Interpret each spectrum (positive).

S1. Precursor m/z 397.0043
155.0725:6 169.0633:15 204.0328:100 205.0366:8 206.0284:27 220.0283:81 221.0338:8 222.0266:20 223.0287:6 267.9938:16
Ion C14H11Cl2N6O2S+, likely [M+H]+ of C14H10Cl2N6O2S; structure open. Class: Benzene and substituted derivatives. Observed at 257 s.

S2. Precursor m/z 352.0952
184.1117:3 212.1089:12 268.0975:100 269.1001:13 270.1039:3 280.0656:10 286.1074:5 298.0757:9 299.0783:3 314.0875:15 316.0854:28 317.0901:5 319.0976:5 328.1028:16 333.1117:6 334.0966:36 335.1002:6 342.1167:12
Likely Coumarin 314, CCOC(=O)c1cc2cc3c4c(c2oc1=O)CCCN4CCC3 (C18H19NO4, [M+K]+). Much of the strong signal is not assigned to this ion. Observed at 337 s.

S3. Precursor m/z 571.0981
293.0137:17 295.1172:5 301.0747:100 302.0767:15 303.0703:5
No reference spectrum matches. Candidate ion formulas, none certain: C16H27O22+ 0.11. Observed at 161 s.

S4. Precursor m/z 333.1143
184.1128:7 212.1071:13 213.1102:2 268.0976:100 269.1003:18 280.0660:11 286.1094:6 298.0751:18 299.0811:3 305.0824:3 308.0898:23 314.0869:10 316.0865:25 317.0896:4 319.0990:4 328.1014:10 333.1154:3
Reads as metal adduct ion. Observed at 336 s.

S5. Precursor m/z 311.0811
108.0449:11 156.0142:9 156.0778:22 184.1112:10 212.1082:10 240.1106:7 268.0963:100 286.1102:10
Tentative composition C12H15N4O4S+. Much of the strong signal is not assigned to this ion. Observed at 388 s.

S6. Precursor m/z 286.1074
184.1130:10[C13H14N+] 212.1078:15[C14H14NO+ (loss of C2H2O3)] 213.1118:3 268.0973:100[C16H14NO3+ (loss of H2O)] 269.1006:18 270.1039:3 286.1089:6[precursor]
Likely Coumarin 343, O=C(O)c1cc2cc3c4c(c2oc1=O)CCCN4CCC3 (C16H15NO4, [M+H]+). Observed at 300 s.
Possible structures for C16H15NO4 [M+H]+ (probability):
0.82 Coumarin 343, O=C(O)c1cc2cc3c4c(c2oc1=O)CCCN4CCC3
0.18 other

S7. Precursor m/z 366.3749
95.0889:7 123.0417:7 193.0836:12 237.1130:9 284.2963:100[C18H38NO+ (loss of C6H10)] 285.2994:22 366.3734:15[precursor]
Likely N-cyclohexyloctadecanamide, CCCCCCCCCCCCCCCCCC(=O)NC1CCCCC1 or a close isomer (C24H47NO, [M+H]+). Observed at 572 s.
Possible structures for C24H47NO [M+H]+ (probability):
0.75 N-cyclohexyloctadecanamide, CCCCCCCCCCCCCCCCCC(=O)NC1CCCCC1
0.25 other

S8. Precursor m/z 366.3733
93.0679:3 102.0909:5[C5H12NO+] 183.0634:4 284.2959:100[C18H38NO+ (loss of C6H10)] 285.2974:19 366.3713:29[precursor]
Likely N-cyclohexyloctadecanamide, CCCCCCCCCCCCCCCCCC(=O)NC1CCCCC1 or a close isomer (C24H47NO, [M+H]+). Class: Fatty Acyls. Observed at 571 s.
Possible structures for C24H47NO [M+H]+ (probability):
0.78 N-cyclohexyloctadecanamide, CCCCCCCCCCCCCCCCCC(=O)NC1CCCCC1
0.22 other

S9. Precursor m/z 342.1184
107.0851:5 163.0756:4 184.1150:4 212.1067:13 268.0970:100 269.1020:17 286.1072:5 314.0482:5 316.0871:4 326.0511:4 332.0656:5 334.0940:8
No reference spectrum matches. Candidate ion formulas, none certain: C16H24NO3S2+ 0.33. Observed at 334 s.

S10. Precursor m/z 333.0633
92.0499:6[C6H6N+] 108.0449:9[C6H6NO+] 156.0771:12 333.0632:100[precursor]
Tentatively Sulfadimethoxine, COc1cc(NS(=O)(=O)c2ccc(N)cc2)nc(OC)n1 (C12H14N4O4S, [M+Na]+). Class: Benzene and substituted derivatives. This ion alone may not settle the call. Observed at 230 s.

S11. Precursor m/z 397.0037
106.0300:4 121.0663:5 130.0170:6 143.0612:3 168.0540:4 169.0628:21 177.0195:4 180.0322:3 204.0326:100 205.0371:12 206.0301:30 207.0339:4 208.0398:3 220.0272:78 221.0280:13 222.0248:24 267.9950:15[C10H7ClN3O2S+] 269.9897:6 271.1603:5 397.0009:3[precursor]
Ion C14H11Cl2N6O2S+, likely [M+H]+ of C14H10Cl2N6O2S; structure open. Observed at 260 s.

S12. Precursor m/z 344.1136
199.0625:3 212.0690:3 270.0764:3 298.0717:100[C16H12NO5+ (loss of C2H6O)] 299.0746:21 300.0800:2 316.0817:82[C16H14NO6+ (loss of C2H4)] 317.0846:15
Ion C18H18NO6+, likely [M+H]+ of C18H17NO6; structure open. Observed at 241 s.

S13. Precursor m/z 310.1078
182.0599:7[C12H8NO+] 210.0545:11[C13H8NO2+] 210.0922:10[C14H12NO+] 211.0575:2 211.0909:3 238.0861:100[C15H12NO2+ (loss of C3H4O2)] 239.0908:11 282.0770:33[C16H12NO4+ (loss of C2H4)] 283.0795:2 310.1079:39[precursor]
Tentative composition C18H16NO4+. Observed at 166 s.

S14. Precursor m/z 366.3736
85.1013:60[C6H13+] 93.0694:59[C7H9+] 97.0677:47 100.0764:75[C5H10NO+] 107.0866:89[C8H11+] 109.1012:89[C8H13+] 111.1170:67[C8H15+] 114.0902:57[C6H12NO+] 128.1083:57 135.1162:60[C10H15+] 139.1127:46[C9H15O+] 149.1326:100[C11H17+] 184.1720:47 284.2939:52[C18H38NO+ (loss of C6H10)]
Ion C24H48NO+, likely [M+H]+ of C24H47NO; structure open. Class: Fatty Acyls. A better scan would help confirm this. Observed at 586 s.

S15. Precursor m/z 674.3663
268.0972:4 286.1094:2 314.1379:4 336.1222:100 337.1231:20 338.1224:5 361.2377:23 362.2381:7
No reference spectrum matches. Candidate ion formulas, none certain: C33H57NO11P+ 0.22. Observed at 338 s.

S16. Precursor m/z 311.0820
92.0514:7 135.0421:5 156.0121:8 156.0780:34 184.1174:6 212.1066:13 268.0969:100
Tentative composition C12H15N4O4S+. Much of the strong signal is not assigned to this ion. Observed at 393 s.

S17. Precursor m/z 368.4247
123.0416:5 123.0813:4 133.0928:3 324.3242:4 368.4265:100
Tentative composition C25H54N+. Observed at 596 s.

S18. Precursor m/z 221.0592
80.0520:2 92.0496:2 107.0610:27[C6H7N2+] 108.0474:2 108.0688:87 109.0697:4 158.0702:5[C9H8N3+ (loss of CH2ClN)] 159.0794:7 160.0860:3 167.9632:2 169.0646:6 170.0686:5 184.0719:4 185.0823:99[C10H9N4+ (loss of HCl)] 185.9726:4 186.0903:100 187.0949:8 203.9877:5 219.0432:2 221.0589:23[precursor]
Ion C10H10ClN4+, likely [M+H]+ of C10H9ClN4; structure open. A better scan would help confirm this. Observed at 179 s.
Possible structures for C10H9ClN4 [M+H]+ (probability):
0.26 4-N-(6-chloropyridazin-3-yl)benzene-1,4-diamine, Nc1ccc(Nc2ccc(Cl)nn2)cc1
0.04 4-N-(5-chloropyrimidin-2-yl)benzene-1,4-diamine, Nc1ccc(Nc2ncc(Cl)cn2)cc1
0.03 Nc1ccc(Nc2nccc(Cl)n2)cc1 (in silico)
0.67 other

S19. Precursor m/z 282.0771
182.0603:18[C12H8NO+] 183.0602:3 210.0547:33[C13H8NO2+ (loss of C3H4O2)] 210.0918:28[C14H12NO+ (loss of C2O3)] 211.0596:5 211.0898:4 238.0867:100[C15H12NO2+ (loss of CO2)] 239.0900:14 282.0757:15[precursor]
Ion C16H12NO4+, likely [M+H]+ of C16H11NO4; structure open. Observed at 32 s.

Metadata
Organism or sample type: Homo sapiens
MS platform: maXis
Sample: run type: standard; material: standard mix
Title: Urine Storage Study 5.16.22
Tags: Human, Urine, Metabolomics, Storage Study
